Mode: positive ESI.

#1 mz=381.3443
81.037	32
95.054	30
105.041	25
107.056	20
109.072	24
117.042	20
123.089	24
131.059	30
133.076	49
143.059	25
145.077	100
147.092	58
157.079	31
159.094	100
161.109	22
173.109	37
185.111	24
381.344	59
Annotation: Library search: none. Formula: undetermined. Low-mass fragments fit 147.092 C9H11N2+, 133.076 C8H9N2+. Eluted at 8.4 min.

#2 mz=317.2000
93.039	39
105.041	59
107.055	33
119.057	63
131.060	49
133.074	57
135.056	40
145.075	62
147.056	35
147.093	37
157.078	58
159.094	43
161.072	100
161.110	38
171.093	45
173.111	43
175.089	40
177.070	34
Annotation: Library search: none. Formula: undetermined. Low-mass fragments fit 131.060 C8H7N2+. Eluted at 8.4 min.

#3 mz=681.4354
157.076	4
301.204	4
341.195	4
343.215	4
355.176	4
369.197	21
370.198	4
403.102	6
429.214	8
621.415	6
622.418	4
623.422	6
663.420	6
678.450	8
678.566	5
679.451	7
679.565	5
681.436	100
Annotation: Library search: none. Formula: undetermined. Mass differences fit C2H4O2 to 621.415. Eluted at 8.5 min.

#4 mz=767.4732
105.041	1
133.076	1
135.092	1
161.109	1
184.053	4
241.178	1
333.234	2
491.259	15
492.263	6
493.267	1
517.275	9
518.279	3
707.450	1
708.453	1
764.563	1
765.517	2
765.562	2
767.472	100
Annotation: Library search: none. Formula: undetermined. Low-mass fragments fit 135.092 C8H11N2+, 133.076 C8H9N2+. Eluted at 8.5 min.

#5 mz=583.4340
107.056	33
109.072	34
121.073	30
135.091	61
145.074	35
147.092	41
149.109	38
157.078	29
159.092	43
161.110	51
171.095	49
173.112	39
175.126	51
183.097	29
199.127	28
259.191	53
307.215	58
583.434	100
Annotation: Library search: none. Formula: undetermined. Low-mass fragments fit 147.092 C9H11N2+. Eluted at 8.5 min.

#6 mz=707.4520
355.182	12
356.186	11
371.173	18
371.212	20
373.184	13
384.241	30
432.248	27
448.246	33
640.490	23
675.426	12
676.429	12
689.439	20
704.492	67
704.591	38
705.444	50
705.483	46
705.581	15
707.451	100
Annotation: Best ion formula, uncertain: C41H64NaO8+. This scan alone may not settle the call. Eluted at 8.6 min.

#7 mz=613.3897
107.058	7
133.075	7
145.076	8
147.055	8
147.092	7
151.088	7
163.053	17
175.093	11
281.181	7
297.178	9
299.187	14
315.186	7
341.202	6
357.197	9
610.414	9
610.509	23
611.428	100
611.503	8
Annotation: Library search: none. Formula: undetermined. Low-mass fragments fit 147.092 C9H11N2+. Eluted at 8.6 min.

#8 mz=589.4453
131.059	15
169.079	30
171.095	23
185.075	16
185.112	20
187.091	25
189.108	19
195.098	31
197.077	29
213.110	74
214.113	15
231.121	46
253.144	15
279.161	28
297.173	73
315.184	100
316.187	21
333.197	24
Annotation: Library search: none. Formula: undetermined. Eluted at 8.6 min.

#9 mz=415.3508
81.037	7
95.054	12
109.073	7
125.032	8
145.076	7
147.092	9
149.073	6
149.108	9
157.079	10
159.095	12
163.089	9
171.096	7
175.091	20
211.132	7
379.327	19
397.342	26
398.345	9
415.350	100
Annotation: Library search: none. Formula: undetermined. Low-mass fragments fit 147.092 C9H11N2+. Eluted at 8.6 min.

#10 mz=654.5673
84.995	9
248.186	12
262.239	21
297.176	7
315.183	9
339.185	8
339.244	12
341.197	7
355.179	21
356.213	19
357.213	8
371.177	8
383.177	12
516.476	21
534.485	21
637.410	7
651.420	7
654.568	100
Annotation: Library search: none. Formula: undetermined. Eluted at 8.6 min.

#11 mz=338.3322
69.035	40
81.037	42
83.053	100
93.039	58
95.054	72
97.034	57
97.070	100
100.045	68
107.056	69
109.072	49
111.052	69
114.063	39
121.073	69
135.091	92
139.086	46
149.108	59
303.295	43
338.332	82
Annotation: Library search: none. Formula: undetermined. Mass differences fit H2O + NH3 to 303.295. Eluted at 8.8 min.

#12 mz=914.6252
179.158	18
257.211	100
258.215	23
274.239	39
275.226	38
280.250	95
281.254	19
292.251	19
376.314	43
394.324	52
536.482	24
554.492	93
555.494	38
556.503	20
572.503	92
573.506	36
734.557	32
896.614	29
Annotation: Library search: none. Formula: undetermined. Mass differences fit H2O to 896.614. Eluted at 8.8 min.

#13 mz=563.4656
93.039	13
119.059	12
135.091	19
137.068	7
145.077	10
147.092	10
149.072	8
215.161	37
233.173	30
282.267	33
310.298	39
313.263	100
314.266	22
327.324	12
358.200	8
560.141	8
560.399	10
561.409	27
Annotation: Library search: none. Formula: undetermined. Eluted at 8.9 min.

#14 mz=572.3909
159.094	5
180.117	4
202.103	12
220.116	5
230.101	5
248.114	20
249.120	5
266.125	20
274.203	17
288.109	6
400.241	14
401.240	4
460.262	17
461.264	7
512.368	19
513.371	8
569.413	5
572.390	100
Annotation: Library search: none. Formula: undetermined. Mass differences fit C2H4O2 to 512.368. Eluted at 8.9 min.

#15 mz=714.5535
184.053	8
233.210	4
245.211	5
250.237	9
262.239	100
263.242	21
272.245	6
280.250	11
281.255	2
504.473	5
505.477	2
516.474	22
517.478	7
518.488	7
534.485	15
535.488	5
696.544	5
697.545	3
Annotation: Best ion formula, uncertain: C40H76NO9+. Eluted at 9.0 min.

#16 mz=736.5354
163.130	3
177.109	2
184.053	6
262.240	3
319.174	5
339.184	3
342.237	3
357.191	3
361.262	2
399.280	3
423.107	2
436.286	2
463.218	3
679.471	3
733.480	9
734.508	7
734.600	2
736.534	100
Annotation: Best ion formula, uncertain: C40H75NNaO9+. This ion alone may not settle the call. Eluted at 9.1 min.

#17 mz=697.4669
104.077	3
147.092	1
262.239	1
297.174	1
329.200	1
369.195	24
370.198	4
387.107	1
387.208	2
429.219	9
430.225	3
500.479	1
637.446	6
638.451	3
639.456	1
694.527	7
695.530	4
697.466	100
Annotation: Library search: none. Formula: undetermined. Mass differences fit C2H4O2 to 637.446. Low-mass fragments fit 147.092 C9H11N2+. Eluted at 9.1 min.

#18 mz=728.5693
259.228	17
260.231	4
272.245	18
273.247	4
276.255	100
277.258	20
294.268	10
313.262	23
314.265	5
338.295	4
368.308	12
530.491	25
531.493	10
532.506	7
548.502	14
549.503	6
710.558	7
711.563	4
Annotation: Best ion formula, uncertain: C41H78NO9+. This scan alone may not settle the call. Eluted at 9.2 min.

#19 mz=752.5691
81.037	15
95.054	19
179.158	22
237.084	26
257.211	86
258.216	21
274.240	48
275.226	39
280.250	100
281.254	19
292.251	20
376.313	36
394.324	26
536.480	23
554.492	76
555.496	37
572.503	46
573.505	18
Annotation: Best ion formula, uncertain: C43H78NO9+. This ion alone may not settle the call. Eluted at 9.3 min.

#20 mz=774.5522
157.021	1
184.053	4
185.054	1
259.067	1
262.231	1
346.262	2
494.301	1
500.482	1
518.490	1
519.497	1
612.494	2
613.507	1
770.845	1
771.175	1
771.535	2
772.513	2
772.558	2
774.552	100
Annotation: Best ion formula, uncertain: C43H77NNaO9+. This scan alone may not settle the call. Eluted at 9.4 min.

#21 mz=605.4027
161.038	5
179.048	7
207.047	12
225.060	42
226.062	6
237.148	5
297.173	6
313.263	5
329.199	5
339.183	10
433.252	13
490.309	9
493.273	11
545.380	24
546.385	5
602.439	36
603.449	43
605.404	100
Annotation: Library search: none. Formula: undetermined. Mass differences fit C2H4O2 to 545.380. Eluted at 9.4 min.

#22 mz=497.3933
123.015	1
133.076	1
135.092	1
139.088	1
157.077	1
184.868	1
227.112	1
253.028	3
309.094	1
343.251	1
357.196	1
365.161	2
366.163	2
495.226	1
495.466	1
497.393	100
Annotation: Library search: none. Formula: undetermined. Low-mass fragments fit 135.092 C8H11N2+, 133.076 C8H9N2+. Eluted at 9.4 min.

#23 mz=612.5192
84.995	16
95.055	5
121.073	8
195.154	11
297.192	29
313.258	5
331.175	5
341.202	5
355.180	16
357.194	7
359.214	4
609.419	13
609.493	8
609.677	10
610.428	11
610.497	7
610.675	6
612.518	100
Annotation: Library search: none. Formula: undetermined. Eluted at 9.7 min.

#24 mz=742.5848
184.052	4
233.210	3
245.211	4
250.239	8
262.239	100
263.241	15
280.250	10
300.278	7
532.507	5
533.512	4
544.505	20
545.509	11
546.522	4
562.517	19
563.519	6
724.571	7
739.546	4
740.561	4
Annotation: Best ion formula, uncertain: C42H80NO9+. Eluted at 9.7 min.

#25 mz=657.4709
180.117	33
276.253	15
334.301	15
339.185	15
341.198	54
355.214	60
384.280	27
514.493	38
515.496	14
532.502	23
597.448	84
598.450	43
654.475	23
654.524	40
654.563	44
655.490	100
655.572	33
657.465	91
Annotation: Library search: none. Formula: undetermined. Mass differences fit C2H4O2 to 597.448. Eluted at 9.8 min.

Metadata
Source: Sarcophyton trocheliophorum
Acquired on: maXis
Sample: method: C18 reverse phase, ESI positive, maXis; material: soft coral crude extract; extract: dichloromethane-methanol (1:1); latitude and longitude as deposited: 7.31 N, 134.52 E; setting: KB Channel
Dataset: Sarcophyton coral samples from Palau
